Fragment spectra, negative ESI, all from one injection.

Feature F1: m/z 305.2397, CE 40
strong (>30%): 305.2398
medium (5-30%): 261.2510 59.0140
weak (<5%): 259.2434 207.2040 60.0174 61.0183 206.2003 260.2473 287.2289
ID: Losses from the precursor: CO2 to 261.2510. Retention time: 14.8 min.

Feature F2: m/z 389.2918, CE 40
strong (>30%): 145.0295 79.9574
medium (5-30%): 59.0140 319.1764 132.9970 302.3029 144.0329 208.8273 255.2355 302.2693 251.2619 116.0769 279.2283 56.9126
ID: Best ion formula, uncertain: C21H41O6-. Retention time: 14.9 min.

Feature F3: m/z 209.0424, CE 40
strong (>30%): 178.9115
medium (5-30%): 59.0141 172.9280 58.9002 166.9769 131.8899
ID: Likely inorganic or metal-containing ion. Confidence 0.65. The spectrum may be mixed. Retention time: 14.9 min.

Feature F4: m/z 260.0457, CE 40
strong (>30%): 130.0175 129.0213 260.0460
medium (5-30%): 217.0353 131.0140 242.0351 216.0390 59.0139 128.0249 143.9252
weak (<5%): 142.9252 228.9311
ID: Losses from the precursor: H2O to 242.0351. Retention time: 15.0 min.

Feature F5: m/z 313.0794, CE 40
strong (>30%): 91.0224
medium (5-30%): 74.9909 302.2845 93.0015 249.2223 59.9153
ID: Formula candidates: C11H21O6S2-, score 0.66. Top candidate: [M-H]- of C11H22O6S2. Under C11H21O6S2-: main product ions: 93.0015 C2H5O2S-, 91.0224 C3H7OS-, 74.9909 C2H3OS-. Retention time: 14.6 min.

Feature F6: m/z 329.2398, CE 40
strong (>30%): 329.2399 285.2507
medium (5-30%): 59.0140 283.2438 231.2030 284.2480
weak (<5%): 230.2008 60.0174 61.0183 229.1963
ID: Losses from the precursor: CO2 to 285.2507. Retention time: 14.7 min.

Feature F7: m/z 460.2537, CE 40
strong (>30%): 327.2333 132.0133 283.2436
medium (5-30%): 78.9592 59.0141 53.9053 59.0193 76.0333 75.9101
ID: Best ion formula, uncertain: C26H38NO4S-. Confidence 0.51. Retention time: 14.7 min.
Peak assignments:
- m/z 327.2333 C22H31O2-
- m/z 283.2436 C21H31-
- m/z 132.0133 C4H6NO2S-
- m/z 59.0141 C2H3O2-

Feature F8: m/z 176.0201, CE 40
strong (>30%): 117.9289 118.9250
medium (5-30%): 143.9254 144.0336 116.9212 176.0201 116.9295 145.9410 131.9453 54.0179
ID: Likely inorganic or metal-containing ion. Confidence 0.80. Retention time: 15.0 min.

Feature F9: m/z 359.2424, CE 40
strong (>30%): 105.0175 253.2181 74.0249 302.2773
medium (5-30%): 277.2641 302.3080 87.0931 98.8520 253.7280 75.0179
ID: No annotation. Retention time: 14.6 min.

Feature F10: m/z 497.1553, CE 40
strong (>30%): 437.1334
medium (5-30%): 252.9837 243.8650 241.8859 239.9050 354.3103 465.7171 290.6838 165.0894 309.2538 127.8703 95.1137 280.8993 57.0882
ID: Losses from the precursor: C2H4O2 to 437.1334. Retention time: 14.6 min.

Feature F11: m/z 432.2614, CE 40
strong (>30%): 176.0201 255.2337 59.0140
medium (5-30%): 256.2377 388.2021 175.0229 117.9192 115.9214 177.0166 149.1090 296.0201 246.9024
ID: No annotation. Retention time: 15.0 min.

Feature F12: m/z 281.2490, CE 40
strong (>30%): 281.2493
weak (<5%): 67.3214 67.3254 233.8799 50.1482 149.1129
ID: Composition C18H33O2-; not identified further. Possibly formed in the source. Retention time: 14.5 min.

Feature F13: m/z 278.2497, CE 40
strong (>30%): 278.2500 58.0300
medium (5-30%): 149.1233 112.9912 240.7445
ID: C18H32NO-; most likely C18H33NO as [M-H]-. No structure assigned. Confidence 0.78. Retention time: 14.7 min.
Peak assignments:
- m/z 278.2500 C18H32NO- (precursor)
- m/z 58.0300 C2H4NO-

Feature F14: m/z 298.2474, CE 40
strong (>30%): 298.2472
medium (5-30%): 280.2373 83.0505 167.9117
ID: Composition C18H33O3-; not identified further. What was isolated is the M+1 isotope of that ion. Retention time: 14.4 min.

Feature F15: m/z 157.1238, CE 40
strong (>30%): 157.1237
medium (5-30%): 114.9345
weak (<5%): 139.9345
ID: Best ion formula, uncertain: C9H17O2-. Retention time: 14.8 min.

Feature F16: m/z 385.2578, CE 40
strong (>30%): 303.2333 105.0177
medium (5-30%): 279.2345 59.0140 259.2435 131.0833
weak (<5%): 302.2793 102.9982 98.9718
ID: No annotation. Retention time: 14.8 min.

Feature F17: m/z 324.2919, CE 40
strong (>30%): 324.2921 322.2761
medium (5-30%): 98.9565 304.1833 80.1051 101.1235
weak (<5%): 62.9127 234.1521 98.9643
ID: C20H38NO2-; most likely C20H39NO2 as [M-H]-. No structure assigned. Retention time: 14.9 min.

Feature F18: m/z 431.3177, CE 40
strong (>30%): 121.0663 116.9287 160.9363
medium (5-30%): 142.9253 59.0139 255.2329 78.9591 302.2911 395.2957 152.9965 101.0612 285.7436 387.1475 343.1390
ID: Best ion formula, uncertain: C27H43O4-. Confidence 0.79. Retention time: 14.9 min.
Peak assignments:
- m/z 395.2957 C27H39O2- loss of 2 H2O
- m/z 255.2329 C16H31O2-
- m/z 121.0663 C8H9O-
- m/z 101.0612 C5H9O2-
- m/z 59.0139 C2H3O2-

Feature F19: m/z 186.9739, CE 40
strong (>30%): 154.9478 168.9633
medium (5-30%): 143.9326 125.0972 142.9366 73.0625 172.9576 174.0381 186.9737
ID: Likely inorganic or metal-containing ion. Confidence 0.80. Retention time: 14.5 min.

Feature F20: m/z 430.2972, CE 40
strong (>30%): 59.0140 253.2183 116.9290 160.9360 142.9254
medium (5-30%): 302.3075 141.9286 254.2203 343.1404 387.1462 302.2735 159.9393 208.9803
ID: Best ion formula, uncertain: C26H40NO4-. Some main peaks are unassigned, so the spectrum may be mixed. Retention time: 14.6 min.

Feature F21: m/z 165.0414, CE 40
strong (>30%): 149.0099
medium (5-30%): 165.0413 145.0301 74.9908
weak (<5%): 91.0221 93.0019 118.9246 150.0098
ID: Formula candidates: C6H13OS2-, score 0.57. Top candidate: [M-H]- of C6H14OS2. Under C6H13OS2-: main product ions: 149.0099 C5H9OS2-, 91.0221 C3H7OS-, 74.9908 C2H3OS-. Retention time: 14.9 min.

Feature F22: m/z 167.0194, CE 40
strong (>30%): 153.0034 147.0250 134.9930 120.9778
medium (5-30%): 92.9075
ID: Losses from the precursor: CH4O to 134.9930, C2H6O to 120.9778. Retention time: 14.6 min.

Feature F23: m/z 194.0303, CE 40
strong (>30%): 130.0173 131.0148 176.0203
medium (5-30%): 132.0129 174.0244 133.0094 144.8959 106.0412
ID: Losses from the precursor: H2O to 176.0203, HF to 174.0244. Retention time: 15.0 min.

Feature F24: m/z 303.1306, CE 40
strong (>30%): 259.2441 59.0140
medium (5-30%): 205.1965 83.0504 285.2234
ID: No confident match or formula. The spectrum may be mixed. Retention time: 14.8 min.

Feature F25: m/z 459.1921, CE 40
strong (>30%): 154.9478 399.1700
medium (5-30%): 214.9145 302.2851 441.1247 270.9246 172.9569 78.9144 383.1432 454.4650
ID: Formula candidates: C22H36ClN2O2S2-, score 0.09. Losses from the precursor: C2H4O2 to 399.1700. Retention time: 14.4 min.

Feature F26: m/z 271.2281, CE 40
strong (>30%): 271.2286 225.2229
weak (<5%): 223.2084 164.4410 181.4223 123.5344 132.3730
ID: Composition C16H31O3-; not identified further. Confidence 1.00. Retention time: 14.8 min.
Peak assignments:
- m/z 271.2286 C16H31O3- (precursor)
- m/z 225.2229 C15H29O- loss of CH2O2

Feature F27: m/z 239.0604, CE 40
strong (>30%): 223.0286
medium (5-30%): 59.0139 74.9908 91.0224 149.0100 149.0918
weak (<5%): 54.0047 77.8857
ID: Best ion formula, uncertain: C8H15O6S-. Confidence 0.66. Retention time: 15.0 min.
Peak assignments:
- m/z 223.0286 C7H11O6S- loss of CH4
- m/z 149.0100 C4H5O6- loss of C4H10S
- m/z 91.0224 C3H7OS-
- m/z 74.9908 C2H3OS-
- m/z 59.0139 C2H3O2-

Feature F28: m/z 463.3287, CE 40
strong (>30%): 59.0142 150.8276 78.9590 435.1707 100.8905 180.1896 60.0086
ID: Best ion formula, uncertain: C24H47O8-. Some main peaks are unassigned, so the spectrum may be mixed. Retention time: 14.9 min.

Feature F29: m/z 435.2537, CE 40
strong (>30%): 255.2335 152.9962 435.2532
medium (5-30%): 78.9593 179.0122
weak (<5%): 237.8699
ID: C21H40O7P-; most likely C21H41O7P as [M-H]-. No structure assigned. Confidence 0.98. Retention time: 14.8 min.
Peak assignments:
- m/z 435.2532 C21H40O7P- (precursor)
- m/z 255.2335 C16H31O2-
- m/z 179.0122 C5H8O5P-
- m/z 152.9962 C3H6O5P-
- m/z 78.9593 O3P-

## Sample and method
Mass spectrometer: Thermo Q Exactive HF hybrid Orbitrap
Run type: pooled QC
Run details: material: Brain cortex; chromatography: Reversed phase; Thermo Hypersil GOLD aQ (100 x 2.1mm,1.9um)
Title: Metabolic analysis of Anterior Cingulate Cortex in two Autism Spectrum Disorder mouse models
